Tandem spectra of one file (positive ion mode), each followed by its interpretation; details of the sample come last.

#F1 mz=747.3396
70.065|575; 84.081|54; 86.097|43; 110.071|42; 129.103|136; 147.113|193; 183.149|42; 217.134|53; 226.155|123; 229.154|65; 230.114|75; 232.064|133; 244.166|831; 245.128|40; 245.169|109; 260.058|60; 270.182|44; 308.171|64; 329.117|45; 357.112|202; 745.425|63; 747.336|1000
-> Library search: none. No formula scored well. By mass alone: 147.113 C6H15N2O2+, 129.103 C6H13N2O+, 110.071 C5H8N3+, 86.097 C5H12N+, 84.081 C5H10N+, 70.065 C4H8N+. Retention 5.1 min.

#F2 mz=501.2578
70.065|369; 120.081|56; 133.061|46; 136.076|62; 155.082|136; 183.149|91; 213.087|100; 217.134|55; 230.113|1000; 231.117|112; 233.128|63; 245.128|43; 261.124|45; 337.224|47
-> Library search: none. No formula scored well. By mass alone: 155.082 C7H11N2O2+, 136.076 C8H10NO+, 70.065 C4H8N+. Retention 5.0 min.

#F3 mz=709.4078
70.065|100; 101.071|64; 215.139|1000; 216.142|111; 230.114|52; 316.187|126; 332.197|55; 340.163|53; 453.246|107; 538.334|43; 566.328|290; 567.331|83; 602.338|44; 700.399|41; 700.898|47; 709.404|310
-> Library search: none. No formula scored well. By mass alone: 101.071 C4H9N2O+, 70.065 C4H8N+. Retention 5.3 min.

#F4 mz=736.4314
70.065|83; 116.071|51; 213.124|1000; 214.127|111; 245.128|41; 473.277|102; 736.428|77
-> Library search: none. No formula scored well. By mass alone: 116.071 C5H10NO2+, 70.065 C4H8N+. Retention 5.6 min.

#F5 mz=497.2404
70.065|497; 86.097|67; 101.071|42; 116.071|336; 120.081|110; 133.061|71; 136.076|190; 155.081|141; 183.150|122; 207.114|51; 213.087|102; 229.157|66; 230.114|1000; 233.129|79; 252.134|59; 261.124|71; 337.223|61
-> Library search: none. No formula scored well. By mass alone: 155.081 C7H11N2O2+, 136.076 C8H10NO+, 116.071 C5H10NO2+, 86.097 C5H12N+, 70.065 C4H8N+. Retention 5.3 min.

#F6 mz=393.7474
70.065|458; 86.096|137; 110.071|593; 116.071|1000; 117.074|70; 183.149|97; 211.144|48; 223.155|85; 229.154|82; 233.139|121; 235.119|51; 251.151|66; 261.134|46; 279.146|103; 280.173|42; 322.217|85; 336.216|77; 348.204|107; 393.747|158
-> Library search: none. No formula scored well. By mass alone: 116.071 C5H10NO2+, 110.071 C5H8N3+, 86.096 C5H12N+, 70.065 C4H8N+. Retention 5.1 min.

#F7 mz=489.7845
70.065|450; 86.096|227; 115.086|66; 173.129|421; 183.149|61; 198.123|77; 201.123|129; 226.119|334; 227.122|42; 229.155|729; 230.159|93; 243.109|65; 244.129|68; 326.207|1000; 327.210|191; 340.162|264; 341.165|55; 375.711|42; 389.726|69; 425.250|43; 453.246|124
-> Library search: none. No formula scored well. By mass alone: 173.129 C8H17N2O2+, 115.086 C5H11N2O+, 86.096 C5H12N+, 70.065 C4H8N+. Retention 5.1 min.

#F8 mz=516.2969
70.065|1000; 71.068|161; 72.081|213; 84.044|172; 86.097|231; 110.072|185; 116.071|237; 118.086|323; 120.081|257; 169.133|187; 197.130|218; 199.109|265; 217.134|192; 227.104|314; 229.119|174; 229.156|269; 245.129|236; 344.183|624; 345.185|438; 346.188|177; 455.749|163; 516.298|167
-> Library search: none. No formula scored well. By mass alone: 169.133 C9H17N2O+, 118.086 C5H12NO2+, 116.071 C5H10NO2+, 86.097 C5H12N+, 84.044 C4H6NO+, 72.081 C4H10N+, 70.065 C4H8N+. Retention 5.5 min.

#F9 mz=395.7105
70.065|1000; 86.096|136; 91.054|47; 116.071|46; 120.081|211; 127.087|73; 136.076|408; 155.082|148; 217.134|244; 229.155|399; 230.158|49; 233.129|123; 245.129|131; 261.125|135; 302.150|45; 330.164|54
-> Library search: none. No formula scored well. By mass alone: 155.082 C7H11N2O2+, 136.076 C8H10NO+, 127.087 C6H11N2O+, 86.096 C5H12N+, 70.065 C4H8N+. Retention 5.6 min.

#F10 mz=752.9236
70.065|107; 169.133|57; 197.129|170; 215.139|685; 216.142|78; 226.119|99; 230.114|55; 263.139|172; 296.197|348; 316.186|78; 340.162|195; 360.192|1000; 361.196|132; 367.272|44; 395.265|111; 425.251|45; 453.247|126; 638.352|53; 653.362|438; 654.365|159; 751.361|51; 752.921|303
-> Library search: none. No formula scored well. By mass alone: 169.133 C9H17N2O+, 70.065 C4H8N+. Retention 5.5 min.

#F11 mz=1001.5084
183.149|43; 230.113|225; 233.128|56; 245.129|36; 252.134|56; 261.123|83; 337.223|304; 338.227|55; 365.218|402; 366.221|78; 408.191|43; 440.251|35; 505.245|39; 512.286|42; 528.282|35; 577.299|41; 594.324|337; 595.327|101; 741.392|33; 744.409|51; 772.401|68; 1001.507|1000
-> [M+H]+ of C50H68N10O12; a weak lead is CCC(C)C(NC(=O)C1CCCN1C(=O)CNC(=O)C1CCCN1C(=O)C(Cc1ccccc1)NC(=O)C1CCCN1C(=O)C(N)Cc1ccc(O)cc1)C(=O)N1CCCC1C(=O)NC(CC(N)=O)C(=O)O or something close to it. Likely class: Carboxylic acids and derivatives. Retention 5.0 min.
Possible structures for C50H68N10O12 [M+H]+ (probability): CCC(C)C(NC(=O)C1CCCN1C(=O)CNC(=O)C1CCCN1C(=O)C(Cc1ccccc1)NC(=O)C1CCCN1C(=O)C(N)Cc1ccc(O)cc1)C(=O)N1CCCC1C(=O)NC(CC(N)=O)C(=O)O: 0.38; none of these: 0.62
Peaks: 230.113 = C9H16N3O4+; 233.128 = C13H17N2O2+; 245.129 = C14H17N2O2+; 252.134 = C12H18N3O3+; 261.123 = C14H17N2O3+; 408.191 = C23H26N3O4+; 1001.507 = C50H69N10O12+ (precursor)

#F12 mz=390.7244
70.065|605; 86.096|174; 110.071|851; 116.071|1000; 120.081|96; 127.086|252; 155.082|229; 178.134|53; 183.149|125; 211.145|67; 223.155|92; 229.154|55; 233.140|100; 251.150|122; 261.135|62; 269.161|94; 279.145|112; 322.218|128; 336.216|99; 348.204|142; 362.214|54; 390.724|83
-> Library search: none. No formula scored well. By mass alone: 155.082 C7H11N2O2+, 127.086 C6H11N2O+, 116.071 C5H10NO2+, 110.071 C5H8N3+, 86.096 C5H12N+, 70.065 C4H8N+. Retention 5.1 min.

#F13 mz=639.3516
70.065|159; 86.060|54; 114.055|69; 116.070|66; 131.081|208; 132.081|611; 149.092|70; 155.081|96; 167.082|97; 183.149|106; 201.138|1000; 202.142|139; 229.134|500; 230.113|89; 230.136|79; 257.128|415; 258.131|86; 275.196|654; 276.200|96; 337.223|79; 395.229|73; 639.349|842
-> Tentative composition C33H47N6O7+. This scan alone may not settle the call. Retention 5.2 min.
Peaks: 70.065 = C4H8N+; 86.060 = C4H8NO+; 114.055 = C5H8NO2+; 116.070 = C5H10NO2+; 131.081 = C5H11N2O2+; 132.081 = C9H10N+; 149.092 = C5H13N2O3+; 155.081 = C7H11N2O2+; 167.082 = C8H11N2O2+; 201.138 = C13H17N2+; 229.134 = C14H17N2O+; 230.113 = C9H16N3O4+; 257.128 = C15H17N2O2+; 275.196 = C13H27N2O4+; 395.229 = C19H31N4O5+; 639.349 = C33H47N6O7+ (precursor)

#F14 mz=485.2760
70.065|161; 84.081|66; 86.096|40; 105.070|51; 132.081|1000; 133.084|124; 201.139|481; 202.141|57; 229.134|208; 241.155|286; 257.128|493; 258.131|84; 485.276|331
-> C26H37N4O5+; most likely C26H36N4O5 as [M+H]+. No structure assigned. Likely class: Carboxylic acids and derivatives. Retention 5.2 min.
Peaks: 70.065 = C4H8N+; 84.081 = C5H10N+; 86.096 = C5H12N+; 105.070 = C8H9+; 132.081 = C9H10N+; 201.139 = C13H17N2+; 229.134 = C14H17N2O+; 241.155 = C12H21N2O3+; 257.128 = C15H17N2O2+; 485.276 = C26H37N4O5+ (precursor)

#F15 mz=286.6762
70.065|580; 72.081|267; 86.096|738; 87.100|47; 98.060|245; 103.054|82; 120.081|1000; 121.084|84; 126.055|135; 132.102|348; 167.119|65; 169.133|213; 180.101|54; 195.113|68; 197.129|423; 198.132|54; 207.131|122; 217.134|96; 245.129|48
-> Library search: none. No formula scored well. By mass alone: 86.096 C5H12N+, 72.081 C4H10N+, 70.065 C4H8N+. Retention 5.2 min.

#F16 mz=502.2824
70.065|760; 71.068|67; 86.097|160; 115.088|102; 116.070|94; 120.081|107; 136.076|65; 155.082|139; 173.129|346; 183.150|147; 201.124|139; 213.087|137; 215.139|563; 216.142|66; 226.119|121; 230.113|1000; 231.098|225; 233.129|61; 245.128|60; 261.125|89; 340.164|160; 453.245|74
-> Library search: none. No formula scored well. By mass alone: 173.129 C8H17N2O2+, 155.082 C7H11N2O2+, 136.076 C8H10NO+, 116.070 C5H10NO2+, 86.097 C5H12N+, 70.065 C4H8N+. Retention 5.4 min.

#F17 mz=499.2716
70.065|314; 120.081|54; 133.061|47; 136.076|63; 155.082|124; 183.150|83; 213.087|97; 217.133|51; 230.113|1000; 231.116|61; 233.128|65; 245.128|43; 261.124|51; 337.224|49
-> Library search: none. No formula scored well. By mass alone: 155.082 C7H11N2O2+, 136.076 C8H10NO+, 70.065 C4H8N+. Retention 5.1 min.

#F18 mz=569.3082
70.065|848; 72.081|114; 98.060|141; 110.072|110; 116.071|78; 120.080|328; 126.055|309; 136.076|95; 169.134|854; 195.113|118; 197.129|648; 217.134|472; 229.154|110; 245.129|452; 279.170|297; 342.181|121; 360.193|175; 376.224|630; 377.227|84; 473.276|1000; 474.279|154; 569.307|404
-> Tentative composition C29H41N6O6+. This ion alone may not settle the call. Retention 5.4 min.
Peaks: 70.065 = C4H8N+; 72.081 = C4H10N+; 98.060 = C5H8NO+; 110.072 = C5H8N3+; 116.071 = C5H10NO2+; 126.055 = C6H8NO2+; 136.076 = C8H10NO+; 169.134 = C9H17N2O+; 195.113 = C10H15N2O2+; 197.129 = C10H17N2O2+; 217.134 = C13H17N2O+; 229.154 = C11H21N2O3+; 245.129 = C14H17N2O2+; 279.170 = C15H23N2O3+; 342.181 = C19H24N3O3+; 360.193 = C19H26N3O4+; 376.224 = C20H30N3O4+; 473.276 = C25H37N4O5+; 569.307 = C29H41N6O6+ (precursor)

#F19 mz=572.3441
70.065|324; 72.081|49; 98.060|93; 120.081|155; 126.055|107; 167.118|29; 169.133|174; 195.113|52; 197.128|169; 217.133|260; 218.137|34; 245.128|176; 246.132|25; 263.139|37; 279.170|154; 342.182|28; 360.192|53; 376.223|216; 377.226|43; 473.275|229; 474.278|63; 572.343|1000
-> [M+H]+ of C30H45N5O6; a weak lead is CC(C)CC(NC(=O)C(Cc1ccccc1)NC(=O)C1CCCN1C(=O)C1CCCN1C(=O)C(N)C(C)C)C(=O)O or something close to it. Retention 5.1 min.
Possible structures for C30H45N5O6 [M+H]+ (probability): CC(C)CC(NC(=O)C(Cc1ccccc1)NC(=O)C1CCCN1C(=O)C1CCCN1C(=O)C(N)C(C)C)C(=O)O: 0.62; none of these: 0.38
Peaks: 70.065 = C4H8N+; 72.081 = C4H10N+; 98.060 = C5H8NO+; 126.055 = C6H8NO2+; 167.118 = C9H15N2O+; 169.133 = C9H17N2O+; 195.113 = C10H15N2O2+; 197.128 = C10H17N2O2+; 217.133 = C13H17N2O+; 245.128 = C14H17N2O2+; 263.139 = C14H19N2O3+; 279.170 = C15H23N2O3+; 342.182 = C19H24N3O3+; 360.192 = C19H26N3O4+; 376.223 = C20H30N3O4+; 473.275 = C25H37N4O5+; 572.343 = C30H46N5O6+ (precursor)

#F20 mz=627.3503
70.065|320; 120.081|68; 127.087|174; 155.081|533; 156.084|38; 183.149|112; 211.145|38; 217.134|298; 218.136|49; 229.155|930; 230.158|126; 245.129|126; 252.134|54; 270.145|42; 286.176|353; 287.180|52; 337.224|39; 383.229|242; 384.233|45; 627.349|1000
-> [M+H]+ of C32H46N6O7; a weak lead is Isoleucine, L-prolyl-phenylalanyl-prolylglycyl-prolyl-, CCC(C)C(NC(=O)C1CCCN1C(=O)CNC(=O)C1CCCN1C(=O)C(Cc1ccccc1)NC(=O)C1CCCN1)C(=O)O or something close to it. Likely class: Polypeptides. Retention 5.1 min.
Possible structures for C32H46N6O7 [M+H]+ (probability): Isoleucine, L-prolyl-phenylalanyl-prolylglycyl-prolyl-, CCC(C)C(NC(=O)C1CCCN1C(=O)CNC(=O)C1CCCN1C(=O)C(Cc1ccccc1)NC(=O)C1CCCN1)C(=O)O: 0.70; CC(C)CC(NC(=O)C1CCCN1C(=O)CNC(=O)C1CCCN1C(=O)C(Cc1ccccc1)NC(=O)C1CCCN1)C(=O)O (in silico): 0.03; none of these: 0.27
Peaks: 70.065 = C4H8N+; 127.087 = C6H11N2O+; 155.081 = C7H11N2O2+; 211.145 = C11H19N2O2+; 217.134 = C13H17N2O+; 229.155 = C11H21N2O3+; 245.129 = C14H17N2O2+; 252.134 = C12H18N3O3+; 270.145 = C12H20N3O4+; 286.176 = C13H24N3O4+; 337.224 = C17H29N4O3+; 383.229 = C18H31N4O5+; 627.349 = C32H47N6O7+ (precursor)

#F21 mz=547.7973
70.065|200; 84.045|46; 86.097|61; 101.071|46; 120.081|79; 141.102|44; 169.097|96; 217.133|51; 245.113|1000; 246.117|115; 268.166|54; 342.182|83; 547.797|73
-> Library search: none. No formula scored well. By mass alone: 169.097 C8H13N2O2+, 86.097 C5H12N+, 70.065 C4H8N+. Retention 5.4 min.

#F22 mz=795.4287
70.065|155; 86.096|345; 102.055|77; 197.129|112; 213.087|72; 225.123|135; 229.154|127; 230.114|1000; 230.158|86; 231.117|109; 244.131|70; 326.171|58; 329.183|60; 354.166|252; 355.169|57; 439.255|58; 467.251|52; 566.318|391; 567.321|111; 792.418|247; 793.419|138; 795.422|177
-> Tentative composition C36H59N8O12+. Retention 5.3 min.
Peaks: 70.065 = C4H8N+; 86.096 = C5H12N+; 102.055 = C4H8NO2+; 197.129 = C10H17N2O2+; 213.087 = C9H13N2O4+; 225.123 = C11H17N2O3+; 229.154 = C11H21N2O3+; 230.114 = C9H16N3O4+; 244.131 = C11H14N7+; 354.166 = C16H24N3O6+

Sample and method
Source: Burkholderia
Acquired on: impact
Extract: solid-phase extraction
Strain: Burkholderia cenocepacia K56-2
Time: 48 h
Medium: LB
Study: Burkholderia trimethoprim LB
